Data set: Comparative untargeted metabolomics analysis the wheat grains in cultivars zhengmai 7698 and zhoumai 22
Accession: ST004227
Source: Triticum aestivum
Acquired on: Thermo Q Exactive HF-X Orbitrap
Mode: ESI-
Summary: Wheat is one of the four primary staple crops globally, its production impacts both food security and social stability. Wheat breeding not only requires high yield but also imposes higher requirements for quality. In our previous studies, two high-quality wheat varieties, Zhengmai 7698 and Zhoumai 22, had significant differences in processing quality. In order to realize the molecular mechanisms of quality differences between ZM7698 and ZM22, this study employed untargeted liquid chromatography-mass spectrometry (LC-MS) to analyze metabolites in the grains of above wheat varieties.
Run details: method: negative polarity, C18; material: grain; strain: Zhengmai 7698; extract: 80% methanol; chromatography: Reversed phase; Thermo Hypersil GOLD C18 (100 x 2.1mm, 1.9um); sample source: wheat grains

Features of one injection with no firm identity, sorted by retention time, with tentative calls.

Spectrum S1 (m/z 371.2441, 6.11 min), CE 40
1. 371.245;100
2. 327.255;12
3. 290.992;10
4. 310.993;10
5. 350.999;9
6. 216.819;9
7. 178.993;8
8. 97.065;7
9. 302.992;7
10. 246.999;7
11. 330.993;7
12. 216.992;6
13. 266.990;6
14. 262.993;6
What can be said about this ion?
No annotation. The spectrum may be mixed.

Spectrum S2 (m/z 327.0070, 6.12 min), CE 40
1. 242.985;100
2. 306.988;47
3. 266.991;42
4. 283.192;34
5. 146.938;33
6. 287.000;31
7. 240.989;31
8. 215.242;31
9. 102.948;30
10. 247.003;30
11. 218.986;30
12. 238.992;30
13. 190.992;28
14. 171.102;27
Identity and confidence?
No annotation. The spectrum may be mixed.

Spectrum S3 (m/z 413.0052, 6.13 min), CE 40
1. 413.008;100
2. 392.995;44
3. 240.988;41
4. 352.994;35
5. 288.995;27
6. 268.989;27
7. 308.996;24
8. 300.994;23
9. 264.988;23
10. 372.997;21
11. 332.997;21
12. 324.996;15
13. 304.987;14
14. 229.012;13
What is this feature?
Mass differences fit HF to 392.995. The spectrum may be mixed.

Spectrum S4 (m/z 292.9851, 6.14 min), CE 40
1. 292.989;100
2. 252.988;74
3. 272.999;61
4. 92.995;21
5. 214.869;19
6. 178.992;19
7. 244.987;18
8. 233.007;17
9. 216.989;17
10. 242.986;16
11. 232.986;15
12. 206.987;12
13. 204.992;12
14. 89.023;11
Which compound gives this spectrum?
No confident match or formula. The spectrum may be mixed.

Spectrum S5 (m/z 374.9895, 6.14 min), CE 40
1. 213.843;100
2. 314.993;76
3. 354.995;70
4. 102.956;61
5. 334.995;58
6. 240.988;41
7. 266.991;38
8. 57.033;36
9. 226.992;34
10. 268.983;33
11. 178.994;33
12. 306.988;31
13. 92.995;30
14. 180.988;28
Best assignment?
No confident match or formula. The spectrum may be mixed.

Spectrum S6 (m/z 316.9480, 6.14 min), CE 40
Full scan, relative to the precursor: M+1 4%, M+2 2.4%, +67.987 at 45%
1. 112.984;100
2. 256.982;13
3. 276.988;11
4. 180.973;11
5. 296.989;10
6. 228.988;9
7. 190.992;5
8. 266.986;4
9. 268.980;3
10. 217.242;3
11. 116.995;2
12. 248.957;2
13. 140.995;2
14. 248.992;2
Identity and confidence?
Probably not a sample metabolite as such: salt cluster ion, C5HO6F6Na2-. Estimated probability 0.86.

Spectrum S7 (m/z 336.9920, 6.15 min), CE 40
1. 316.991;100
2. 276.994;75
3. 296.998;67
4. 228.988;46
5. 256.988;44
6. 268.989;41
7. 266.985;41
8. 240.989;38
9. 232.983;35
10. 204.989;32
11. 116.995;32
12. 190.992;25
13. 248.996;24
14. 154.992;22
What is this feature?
Reads as metal adduct ion. Estimated probability 0.64. The spectrum may be mixed.

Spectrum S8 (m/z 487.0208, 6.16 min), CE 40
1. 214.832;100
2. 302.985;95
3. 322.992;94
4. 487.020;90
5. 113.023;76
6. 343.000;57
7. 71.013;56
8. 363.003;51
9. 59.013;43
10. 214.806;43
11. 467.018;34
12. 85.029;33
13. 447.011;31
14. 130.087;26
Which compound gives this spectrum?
No annotation. The spectrum may be mixed.

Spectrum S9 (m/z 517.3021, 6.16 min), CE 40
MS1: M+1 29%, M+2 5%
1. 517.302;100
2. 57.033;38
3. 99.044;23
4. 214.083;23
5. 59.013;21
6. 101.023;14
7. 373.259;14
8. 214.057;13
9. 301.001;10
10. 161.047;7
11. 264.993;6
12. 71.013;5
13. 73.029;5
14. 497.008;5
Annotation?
No annotation.

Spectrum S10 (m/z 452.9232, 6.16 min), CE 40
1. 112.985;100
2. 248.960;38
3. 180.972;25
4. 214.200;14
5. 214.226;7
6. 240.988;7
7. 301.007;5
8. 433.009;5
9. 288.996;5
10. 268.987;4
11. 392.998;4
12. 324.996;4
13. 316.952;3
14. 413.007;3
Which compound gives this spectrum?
Probably not a sample metabolite as such: salt cluster ion, C7H7O14Na6-. Estimated probability 0.91. The spectrum may be mixed.

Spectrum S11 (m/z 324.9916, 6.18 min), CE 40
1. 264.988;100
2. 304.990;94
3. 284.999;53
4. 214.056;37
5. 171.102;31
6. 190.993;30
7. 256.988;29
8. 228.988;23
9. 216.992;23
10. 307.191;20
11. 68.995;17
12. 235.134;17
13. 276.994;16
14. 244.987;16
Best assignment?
Not annotated. The spectrum may be mixed.

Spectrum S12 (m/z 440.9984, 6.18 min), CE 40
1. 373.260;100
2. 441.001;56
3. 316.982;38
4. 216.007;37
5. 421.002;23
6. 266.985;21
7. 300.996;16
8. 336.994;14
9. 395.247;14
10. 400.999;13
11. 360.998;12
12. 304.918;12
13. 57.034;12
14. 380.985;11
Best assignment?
No annotation. The spectrum may be mixed.

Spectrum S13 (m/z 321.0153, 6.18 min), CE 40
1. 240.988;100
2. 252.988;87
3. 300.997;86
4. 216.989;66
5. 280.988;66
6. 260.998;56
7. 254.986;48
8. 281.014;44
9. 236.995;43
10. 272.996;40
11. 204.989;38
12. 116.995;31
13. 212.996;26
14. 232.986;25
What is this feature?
Not annotated. The spectrum may be mixed.

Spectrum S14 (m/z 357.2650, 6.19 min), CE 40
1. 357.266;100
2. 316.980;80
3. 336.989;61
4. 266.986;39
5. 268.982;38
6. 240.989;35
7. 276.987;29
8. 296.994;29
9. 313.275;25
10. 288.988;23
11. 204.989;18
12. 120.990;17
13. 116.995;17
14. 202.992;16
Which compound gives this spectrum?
No confident match or formula. The spectrum may be mixed.

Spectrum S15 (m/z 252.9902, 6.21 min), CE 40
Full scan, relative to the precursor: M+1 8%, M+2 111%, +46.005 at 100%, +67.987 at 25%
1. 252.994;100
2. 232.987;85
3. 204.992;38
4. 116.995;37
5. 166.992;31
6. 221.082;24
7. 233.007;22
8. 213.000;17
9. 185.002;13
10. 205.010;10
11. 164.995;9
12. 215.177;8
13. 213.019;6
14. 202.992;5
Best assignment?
Probably not a sample metabolite as such: copper adduct ion, CuC9H11O3Na-. Estimated probability 0.60.

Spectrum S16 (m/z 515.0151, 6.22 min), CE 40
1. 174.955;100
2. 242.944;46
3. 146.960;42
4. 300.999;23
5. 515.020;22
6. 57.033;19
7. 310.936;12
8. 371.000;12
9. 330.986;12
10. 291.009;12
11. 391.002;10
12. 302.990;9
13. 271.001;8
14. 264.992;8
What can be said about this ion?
Unassigned. The spectrum may be mixed.

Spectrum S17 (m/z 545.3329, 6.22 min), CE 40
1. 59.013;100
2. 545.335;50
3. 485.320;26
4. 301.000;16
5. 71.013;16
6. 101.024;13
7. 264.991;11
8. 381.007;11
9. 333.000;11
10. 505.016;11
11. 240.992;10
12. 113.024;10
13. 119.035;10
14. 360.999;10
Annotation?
Unknown. The spectrum may be mixed.

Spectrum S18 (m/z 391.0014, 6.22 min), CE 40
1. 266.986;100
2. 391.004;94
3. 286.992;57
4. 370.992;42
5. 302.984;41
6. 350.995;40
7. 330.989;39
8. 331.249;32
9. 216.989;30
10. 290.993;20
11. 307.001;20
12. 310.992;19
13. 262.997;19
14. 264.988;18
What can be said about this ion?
Mass differences fit HF to 370.992. The spectrum may be mixed.

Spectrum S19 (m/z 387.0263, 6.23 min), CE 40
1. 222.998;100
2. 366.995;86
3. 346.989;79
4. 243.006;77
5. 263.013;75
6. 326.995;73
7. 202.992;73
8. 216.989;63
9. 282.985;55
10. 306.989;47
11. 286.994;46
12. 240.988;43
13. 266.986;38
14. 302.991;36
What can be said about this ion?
Reads as metal adduct ion. Estimated probability 0.56. The spectrum may be mixed.

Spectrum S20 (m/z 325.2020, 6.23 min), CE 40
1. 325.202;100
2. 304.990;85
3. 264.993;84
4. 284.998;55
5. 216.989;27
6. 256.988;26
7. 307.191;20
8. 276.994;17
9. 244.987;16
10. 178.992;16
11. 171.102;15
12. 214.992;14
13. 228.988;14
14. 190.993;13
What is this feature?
Not annotated. The spectrum may be mixed.

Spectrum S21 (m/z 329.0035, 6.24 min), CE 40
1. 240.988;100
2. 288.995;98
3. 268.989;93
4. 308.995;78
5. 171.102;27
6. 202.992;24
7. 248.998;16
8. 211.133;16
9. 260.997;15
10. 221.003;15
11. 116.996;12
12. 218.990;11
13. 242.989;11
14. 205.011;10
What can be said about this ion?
Mass differences fit HF to 308.995. The spectrum may be mixed.

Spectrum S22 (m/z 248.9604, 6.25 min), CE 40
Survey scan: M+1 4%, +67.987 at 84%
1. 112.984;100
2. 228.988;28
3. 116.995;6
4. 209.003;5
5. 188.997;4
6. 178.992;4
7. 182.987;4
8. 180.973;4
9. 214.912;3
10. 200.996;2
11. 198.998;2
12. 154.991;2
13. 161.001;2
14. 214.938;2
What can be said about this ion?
Probably not a sample metabolite as such: salt cluster ion, C4O4F6Na-. Estimated probability 0.97.

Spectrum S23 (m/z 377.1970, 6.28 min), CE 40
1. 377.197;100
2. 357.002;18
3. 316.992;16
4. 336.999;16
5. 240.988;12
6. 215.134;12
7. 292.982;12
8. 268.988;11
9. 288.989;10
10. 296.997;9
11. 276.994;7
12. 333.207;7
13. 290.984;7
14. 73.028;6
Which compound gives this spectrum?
No confident match or formula. The spectrum may be mixed.

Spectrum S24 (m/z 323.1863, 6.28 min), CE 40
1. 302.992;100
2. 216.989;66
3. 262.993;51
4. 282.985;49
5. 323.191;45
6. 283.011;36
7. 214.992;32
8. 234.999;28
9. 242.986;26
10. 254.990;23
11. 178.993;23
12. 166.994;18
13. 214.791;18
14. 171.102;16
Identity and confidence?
Tentative composition C18H27O5-. This ion alone may not settle the call. Some main peaks are unassigned, so the spectrum may be mixed. The spectrum may be mixed.

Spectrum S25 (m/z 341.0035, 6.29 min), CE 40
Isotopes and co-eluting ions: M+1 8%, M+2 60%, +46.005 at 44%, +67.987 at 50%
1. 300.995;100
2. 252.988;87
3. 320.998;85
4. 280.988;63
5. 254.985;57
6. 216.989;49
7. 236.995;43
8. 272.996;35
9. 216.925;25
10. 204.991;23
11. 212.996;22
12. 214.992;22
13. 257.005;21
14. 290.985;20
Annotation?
Unknown.

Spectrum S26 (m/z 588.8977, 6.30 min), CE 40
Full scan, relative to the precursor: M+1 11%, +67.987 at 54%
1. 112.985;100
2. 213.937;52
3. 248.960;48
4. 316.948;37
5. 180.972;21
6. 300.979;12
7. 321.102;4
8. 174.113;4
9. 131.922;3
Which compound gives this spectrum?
Reads as inorganic or metal-containing ion. Estimated probability 0.80.

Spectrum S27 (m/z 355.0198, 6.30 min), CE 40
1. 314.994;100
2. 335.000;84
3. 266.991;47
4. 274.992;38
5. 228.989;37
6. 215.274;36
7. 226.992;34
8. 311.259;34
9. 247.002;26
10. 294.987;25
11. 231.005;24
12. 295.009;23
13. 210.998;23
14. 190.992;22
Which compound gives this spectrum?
Unknown. The spectrum may be mixed.

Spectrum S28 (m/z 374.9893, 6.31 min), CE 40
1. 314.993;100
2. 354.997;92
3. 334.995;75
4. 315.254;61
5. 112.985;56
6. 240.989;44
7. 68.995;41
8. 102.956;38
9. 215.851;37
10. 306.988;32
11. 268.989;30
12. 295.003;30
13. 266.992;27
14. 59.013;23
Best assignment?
Unknown. The spectrum may be mixed.

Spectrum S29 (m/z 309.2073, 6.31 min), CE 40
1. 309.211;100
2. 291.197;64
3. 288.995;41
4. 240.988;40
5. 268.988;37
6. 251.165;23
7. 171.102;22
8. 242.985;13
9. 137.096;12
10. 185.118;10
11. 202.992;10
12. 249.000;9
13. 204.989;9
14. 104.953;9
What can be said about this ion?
Not annotated. The spectrum may be mixed.
